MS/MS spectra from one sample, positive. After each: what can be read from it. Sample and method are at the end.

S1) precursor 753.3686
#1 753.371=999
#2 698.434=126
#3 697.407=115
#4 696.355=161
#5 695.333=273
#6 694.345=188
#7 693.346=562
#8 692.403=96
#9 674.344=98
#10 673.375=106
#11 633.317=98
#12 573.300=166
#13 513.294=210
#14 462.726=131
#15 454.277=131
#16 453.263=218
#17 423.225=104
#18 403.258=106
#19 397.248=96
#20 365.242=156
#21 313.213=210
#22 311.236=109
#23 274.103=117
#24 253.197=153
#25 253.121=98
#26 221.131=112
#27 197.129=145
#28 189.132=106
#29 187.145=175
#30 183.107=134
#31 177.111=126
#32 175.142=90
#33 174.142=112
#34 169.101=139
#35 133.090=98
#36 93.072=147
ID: Losses from the precursor: C2H4O2 to 693.346. Low-mass fragments fit 169.101 C13H13+. Retention 5.8 min.

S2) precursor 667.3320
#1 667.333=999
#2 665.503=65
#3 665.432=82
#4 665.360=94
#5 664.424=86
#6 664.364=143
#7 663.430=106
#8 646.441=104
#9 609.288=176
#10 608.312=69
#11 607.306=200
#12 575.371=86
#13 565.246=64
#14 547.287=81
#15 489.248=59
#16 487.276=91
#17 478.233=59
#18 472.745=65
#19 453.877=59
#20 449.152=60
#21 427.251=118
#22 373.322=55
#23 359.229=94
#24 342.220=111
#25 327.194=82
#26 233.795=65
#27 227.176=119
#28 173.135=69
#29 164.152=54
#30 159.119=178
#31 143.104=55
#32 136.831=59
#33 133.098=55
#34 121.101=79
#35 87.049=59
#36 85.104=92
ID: Tentative composition C32H52NaO13+. A better scan would help confirm this. Retention 5.7 min.

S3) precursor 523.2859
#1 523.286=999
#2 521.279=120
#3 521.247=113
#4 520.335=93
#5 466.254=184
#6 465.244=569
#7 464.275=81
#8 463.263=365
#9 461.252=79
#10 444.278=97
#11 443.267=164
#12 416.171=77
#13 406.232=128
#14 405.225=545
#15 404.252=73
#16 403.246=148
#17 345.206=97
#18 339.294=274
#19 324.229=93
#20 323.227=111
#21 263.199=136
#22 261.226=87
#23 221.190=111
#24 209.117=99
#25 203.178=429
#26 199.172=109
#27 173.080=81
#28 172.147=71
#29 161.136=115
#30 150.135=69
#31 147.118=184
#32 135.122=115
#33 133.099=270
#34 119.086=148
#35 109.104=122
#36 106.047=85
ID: C26H44NaO9+; most likely C26H44O9 as [M+Na]+. No structure assigned. Retention 5.8 min.
Annotated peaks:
- 173.080 C8H13O4+
- 203.178 C15H23+
- 209.117 C12H17O3+
- 221.190 C15H25O+
- 463.263 C24H40NaO7+ (loss of C2H4O2)
- 465.244 C23H38NaO8+ (loss of C3H6O)

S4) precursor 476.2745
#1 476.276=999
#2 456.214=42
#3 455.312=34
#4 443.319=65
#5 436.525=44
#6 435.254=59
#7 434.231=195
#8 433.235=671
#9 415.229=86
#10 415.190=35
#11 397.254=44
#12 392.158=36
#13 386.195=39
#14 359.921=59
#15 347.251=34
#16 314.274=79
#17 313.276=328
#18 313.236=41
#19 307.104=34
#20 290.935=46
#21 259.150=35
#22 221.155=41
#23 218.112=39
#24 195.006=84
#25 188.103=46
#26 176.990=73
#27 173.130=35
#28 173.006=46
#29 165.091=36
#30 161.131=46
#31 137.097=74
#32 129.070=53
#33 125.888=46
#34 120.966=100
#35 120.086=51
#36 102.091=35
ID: Composition C21H44NNaO7P+; not identified further. Retention 5.8 min.

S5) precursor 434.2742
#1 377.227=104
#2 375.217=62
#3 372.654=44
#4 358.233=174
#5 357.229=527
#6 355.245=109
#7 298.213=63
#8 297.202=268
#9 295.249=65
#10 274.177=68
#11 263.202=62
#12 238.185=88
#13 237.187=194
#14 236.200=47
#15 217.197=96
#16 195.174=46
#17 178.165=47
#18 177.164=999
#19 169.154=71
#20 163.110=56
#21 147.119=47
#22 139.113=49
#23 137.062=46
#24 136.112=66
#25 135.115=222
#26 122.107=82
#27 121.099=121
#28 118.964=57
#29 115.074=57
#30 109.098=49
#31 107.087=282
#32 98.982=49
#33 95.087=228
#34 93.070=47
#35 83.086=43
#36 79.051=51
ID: Composition C21H40NO8+; not identified further. A better scan would help confirm this. Retention 5.7 min.
Annotated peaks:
- 83.086 C6H11+
- 93.070 C7H9+
- 115.074 C6H11O2+
- 177.164 C13H21+
- 195.174 C13H23O+
- 236.200 C15H26NO+
- 355.245 C20H35O5+ (loss of CH5NO3)
- 357.229 C19H33O6+ (loss of C2H7NO2)

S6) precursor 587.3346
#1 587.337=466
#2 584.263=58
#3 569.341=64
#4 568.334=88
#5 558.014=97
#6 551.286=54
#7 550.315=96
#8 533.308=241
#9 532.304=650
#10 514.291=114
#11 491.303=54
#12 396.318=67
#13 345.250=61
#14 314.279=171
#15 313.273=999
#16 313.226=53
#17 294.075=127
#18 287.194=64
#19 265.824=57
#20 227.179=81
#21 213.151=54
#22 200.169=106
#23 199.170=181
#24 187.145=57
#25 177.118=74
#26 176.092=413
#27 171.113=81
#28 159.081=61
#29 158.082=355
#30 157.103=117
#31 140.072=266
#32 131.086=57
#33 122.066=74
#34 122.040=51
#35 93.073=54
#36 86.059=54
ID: Low-mass fragments fit 158.082 C7H12NO3+, 86.059 C4H8NO+. Retention 5.8 min.

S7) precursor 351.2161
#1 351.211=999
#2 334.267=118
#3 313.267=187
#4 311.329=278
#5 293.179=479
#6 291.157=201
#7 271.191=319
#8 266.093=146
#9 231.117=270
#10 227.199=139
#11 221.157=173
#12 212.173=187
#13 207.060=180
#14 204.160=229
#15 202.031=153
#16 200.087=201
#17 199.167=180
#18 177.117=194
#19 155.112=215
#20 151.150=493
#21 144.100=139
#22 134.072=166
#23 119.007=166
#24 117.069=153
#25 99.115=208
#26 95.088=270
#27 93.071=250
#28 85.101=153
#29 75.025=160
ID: Low-mass fragments fit 93.071 C7H9+, 85.101 C6H13+. Retention 5.8 min.

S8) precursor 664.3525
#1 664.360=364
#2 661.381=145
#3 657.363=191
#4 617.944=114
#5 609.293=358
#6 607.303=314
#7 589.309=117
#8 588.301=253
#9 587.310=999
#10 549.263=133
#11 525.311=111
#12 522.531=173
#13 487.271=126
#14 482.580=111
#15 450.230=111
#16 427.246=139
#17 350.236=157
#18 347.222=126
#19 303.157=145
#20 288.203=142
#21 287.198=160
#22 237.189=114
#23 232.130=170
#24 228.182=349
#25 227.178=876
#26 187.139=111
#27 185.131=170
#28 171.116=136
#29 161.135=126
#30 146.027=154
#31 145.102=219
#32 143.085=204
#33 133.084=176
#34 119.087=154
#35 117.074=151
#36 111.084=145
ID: Tentative composition C31H54NO14+. This ion alone may not settle the call. Retention 5.8 min.

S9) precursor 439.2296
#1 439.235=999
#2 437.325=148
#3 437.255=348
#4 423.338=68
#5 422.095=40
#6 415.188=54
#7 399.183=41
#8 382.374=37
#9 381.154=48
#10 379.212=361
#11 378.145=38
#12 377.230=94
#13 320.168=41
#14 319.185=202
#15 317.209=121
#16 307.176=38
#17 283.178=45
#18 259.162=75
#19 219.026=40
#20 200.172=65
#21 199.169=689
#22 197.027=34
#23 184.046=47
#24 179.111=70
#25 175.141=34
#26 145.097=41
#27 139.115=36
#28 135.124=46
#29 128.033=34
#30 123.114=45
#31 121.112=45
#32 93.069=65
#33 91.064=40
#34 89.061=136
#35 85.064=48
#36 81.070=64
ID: Low-mass fragments fit 128.033 C5H6NO3+, 81.070 C6H9+. Retention 5.7 min.

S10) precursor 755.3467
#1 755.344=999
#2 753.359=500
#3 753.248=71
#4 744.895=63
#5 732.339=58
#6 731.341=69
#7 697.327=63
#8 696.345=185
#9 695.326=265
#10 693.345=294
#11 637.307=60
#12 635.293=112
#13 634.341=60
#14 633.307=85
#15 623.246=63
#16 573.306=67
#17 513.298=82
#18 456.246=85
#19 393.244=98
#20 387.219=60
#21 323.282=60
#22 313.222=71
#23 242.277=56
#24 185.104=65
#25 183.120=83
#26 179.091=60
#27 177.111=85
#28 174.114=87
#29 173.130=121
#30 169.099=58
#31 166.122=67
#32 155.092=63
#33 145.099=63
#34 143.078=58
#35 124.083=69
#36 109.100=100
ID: Tentative composition C35H56NaO16+. This ion alone may not settle the call. Retention 5.8 min.

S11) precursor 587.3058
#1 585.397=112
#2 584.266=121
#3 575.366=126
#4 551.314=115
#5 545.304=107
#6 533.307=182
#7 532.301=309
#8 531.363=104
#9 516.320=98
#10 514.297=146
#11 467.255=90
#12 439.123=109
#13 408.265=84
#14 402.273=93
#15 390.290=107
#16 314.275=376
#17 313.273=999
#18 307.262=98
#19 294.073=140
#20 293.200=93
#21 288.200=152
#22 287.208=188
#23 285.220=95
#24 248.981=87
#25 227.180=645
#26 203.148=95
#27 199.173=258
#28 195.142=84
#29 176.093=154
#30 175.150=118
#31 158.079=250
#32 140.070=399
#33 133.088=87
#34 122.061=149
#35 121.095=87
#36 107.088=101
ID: Tentative composition C29H47O12+. A better scan would help confirm this. Much of the strong signal is not assigned to this ion. Retention 5.8 min.

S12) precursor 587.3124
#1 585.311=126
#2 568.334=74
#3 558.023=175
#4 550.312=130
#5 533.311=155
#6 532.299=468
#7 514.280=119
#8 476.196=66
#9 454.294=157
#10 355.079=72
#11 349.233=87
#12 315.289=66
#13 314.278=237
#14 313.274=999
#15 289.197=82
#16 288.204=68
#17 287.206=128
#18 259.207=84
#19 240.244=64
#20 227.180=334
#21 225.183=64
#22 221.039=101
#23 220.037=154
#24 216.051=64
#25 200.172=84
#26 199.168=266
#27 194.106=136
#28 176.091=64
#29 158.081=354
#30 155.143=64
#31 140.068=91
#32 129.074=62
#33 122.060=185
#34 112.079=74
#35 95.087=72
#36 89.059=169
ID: Low-mass fragments fit 158.081 C7H12NO3+, 155.143 C10H19O+, 122.060 C7H8NO+, 89.059 C4H9O2+. Possible markers: 89.059 (polyethylene glycol unit). Retention 5.8 min.

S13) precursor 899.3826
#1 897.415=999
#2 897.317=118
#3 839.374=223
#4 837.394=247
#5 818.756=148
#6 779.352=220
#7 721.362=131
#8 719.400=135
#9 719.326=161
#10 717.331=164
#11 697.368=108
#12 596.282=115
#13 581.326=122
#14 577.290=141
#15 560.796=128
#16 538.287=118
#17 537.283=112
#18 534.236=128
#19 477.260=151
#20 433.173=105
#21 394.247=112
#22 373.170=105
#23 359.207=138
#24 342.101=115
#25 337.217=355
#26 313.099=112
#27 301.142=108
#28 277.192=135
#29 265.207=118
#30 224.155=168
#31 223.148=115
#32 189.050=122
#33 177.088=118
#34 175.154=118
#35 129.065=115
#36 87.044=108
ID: Tentative composition C41H64NaO20+. A better scan would help confirm this. Retention 5.7 min.

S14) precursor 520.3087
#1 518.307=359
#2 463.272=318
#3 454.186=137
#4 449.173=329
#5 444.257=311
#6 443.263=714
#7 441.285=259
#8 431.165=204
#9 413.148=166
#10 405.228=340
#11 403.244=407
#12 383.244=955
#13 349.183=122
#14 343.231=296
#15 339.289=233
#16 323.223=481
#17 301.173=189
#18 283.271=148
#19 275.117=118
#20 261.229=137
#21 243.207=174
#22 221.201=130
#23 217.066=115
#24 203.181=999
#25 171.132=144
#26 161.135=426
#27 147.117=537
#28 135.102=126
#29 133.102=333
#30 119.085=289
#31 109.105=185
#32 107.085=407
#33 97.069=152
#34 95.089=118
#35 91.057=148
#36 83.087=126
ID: Tentative composition C25H46NO10+. A better scan would help confirm this. Retention 5.8 min.

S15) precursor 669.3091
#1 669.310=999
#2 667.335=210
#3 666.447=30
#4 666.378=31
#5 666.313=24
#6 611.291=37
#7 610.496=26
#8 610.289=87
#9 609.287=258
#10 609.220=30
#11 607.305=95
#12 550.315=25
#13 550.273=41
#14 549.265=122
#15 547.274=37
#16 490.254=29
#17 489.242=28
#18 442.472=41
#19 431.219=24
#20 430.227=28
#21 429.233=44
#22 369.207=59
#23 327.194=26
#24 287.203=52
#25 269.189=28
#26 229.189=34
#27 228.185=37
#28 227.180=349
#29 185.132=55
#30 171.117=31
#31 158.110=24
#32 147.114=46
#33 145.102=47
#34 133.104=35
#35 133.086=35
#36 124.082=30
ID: Tentative composition C31H50NaO14+. Retention 5.8 min.
Annotated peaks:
- 171.117 C13H15+
- 185.132 C14H17+
- 227.180 C17H23+
- 269.189 C19H25O+
- 429.233 C18H37O11+
- 489.242 C25H38NaO8+
- 607.305 C30H48NaO11+ (loss of CH2O3)
- 609.287 C29H46NaO12+ (loss of C2H4O2)
- 669.310 C31H50NaO14+ precursor

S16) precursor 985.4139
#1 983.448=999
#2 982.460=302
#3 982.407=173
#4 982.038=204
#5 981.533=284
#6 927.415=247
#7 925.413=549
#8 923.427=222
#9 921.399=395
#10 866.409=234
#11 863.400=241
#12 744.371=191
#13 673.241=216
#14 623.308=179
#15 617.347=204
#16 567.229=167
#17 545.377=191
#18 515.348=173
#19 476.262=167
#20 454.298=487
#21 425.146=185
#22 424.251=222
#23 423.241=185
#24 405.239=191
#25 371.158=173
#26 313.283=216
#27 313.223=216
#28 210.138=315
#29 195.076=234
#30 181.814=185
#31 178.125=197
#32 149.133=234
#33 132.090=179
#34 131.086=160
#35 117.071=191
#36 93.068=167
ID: Losses from the precursor: CH2O2 + H2O to 921.399. Low-mass fragments fit 149.133 C11H17+, 131.086 C10H11+. Retention 5.8 min.

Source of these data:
Source: Homo sapiens
MS platform: maXis impact HD
Extract: 90% ethanol-water
Material: stool (fecal swab)
Method: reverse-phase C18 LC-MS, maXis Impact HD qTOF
Title: American Gut Phase 1 - Metabolomics
